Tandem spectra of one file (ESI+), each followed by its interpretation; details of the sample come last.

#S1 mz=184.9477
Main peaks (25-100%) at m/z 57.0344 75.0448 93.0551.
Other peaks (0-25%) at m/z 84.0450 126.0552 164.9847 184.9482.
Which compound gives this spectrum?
No confident formula. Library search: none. Elutes at 0.2 min.

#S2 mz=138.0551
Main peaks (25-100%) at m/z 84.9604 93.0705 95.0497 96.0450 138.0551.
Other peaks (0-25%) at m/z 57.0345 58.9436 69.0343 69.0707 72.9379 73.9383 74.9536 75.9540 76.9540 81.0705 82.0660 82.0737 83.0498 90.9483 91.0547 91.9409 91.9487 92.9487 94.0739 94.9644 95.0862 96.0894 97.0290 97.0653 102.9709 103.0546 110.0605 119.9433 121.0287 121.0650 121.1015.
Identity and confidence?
The ion is C7H8NO2+. Elutes at 0.2 min.

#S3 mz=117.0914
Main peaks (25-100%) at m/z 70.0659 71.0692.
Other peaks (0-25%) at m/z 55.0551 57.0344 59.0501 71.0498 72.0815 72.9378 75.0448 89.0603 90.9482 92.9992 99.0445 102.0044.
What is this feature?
Neutral losses: C2H6O to 71.0498. Small ions: 89.0603 C4H9O2+, 75.0448 C3H7O2+, 72.0815 C4H10N+, 71.0498 C4H7O+, 70.0659 C4H8N+. Possible markers: 70.0659 (proline immonium). No confident formula. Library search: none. Elutes at 0.3 min.

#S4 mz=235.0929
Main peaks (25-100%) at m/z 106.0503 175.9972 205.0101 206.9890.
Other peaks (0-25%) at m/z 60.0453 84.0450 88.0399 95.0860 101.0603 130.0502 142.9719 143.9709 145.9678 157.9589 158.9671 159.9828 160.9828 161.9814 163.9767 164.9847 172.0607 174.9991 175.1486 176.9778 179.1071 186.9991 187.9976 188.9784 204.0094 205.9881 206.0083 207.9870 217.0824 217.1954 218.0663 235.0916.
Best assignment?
Likely NC(CCC(=O)NC(CO)C(=O)O)C(=O)O (C8H14N2O6, [M+H]+). Elutes at 0.3 min.

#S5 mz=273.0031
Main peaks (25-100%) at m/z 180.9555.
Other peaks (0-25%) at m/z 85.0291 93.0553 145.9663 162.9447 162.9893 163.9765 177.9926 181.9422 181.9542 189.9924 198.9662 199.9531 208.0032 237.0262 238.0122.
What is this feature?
Reads as iron adduct ion (FeC7H14O6Na+). (p = 0.78). Elutes at 0.2 min.

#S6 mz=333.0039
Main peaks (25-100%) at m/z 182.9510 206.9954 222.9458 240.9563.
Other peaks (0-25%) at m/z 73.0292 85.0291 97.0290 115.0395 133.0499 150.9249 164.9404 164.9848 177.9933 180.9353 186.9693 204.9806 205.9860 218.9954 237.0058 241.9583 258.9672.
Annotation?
Likely inorganic or metal-containing ion. (p = 0.80). Elutes at 0.2 min.

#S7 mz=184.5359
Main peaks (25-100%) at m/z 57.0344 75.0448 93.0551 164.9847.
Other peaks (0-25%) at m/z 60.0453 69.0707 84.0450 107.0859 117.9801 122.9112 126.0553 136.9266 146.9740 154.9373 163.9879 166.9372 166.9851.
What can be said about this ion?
No confident formula. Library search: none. Elutes at 0.3 min.

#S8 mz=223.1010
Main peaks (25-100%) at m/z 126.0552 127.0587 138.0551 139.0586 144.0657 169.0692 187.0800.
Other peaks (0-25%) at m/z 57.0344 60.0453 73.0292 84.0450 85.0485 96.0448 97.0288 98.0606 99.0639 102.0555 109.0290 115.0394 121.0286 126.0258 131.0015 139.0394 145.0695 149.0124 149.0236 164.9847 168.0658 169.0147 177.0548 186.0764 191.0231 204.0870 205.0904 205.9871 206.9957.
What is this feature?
Likely N-acetylglucosamine, CC(=O)NC1C(O)OC(CO)C(O)C1O or a close isomer (C8H15NO6, [M+H]+). What was isolated is the M+1 isotope of that ion. (p = 0.71). Elutes at 0.3 min.

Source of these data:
Sample origin: Mus musculus
MS platform: Q-Exactive
Study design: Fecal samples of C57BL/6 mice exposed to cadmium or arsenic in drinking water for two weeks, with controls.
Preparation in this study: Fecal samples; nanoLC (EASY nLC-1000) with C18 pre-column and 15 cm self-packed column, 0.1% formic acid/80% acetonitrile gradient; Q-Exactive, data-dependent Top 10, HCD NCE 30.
This injection: time: 2 weeks exposure; strain: C57BL/6; material: feces; medium: drinking water; method: nanoLC Q-Exactive positive DDA
Data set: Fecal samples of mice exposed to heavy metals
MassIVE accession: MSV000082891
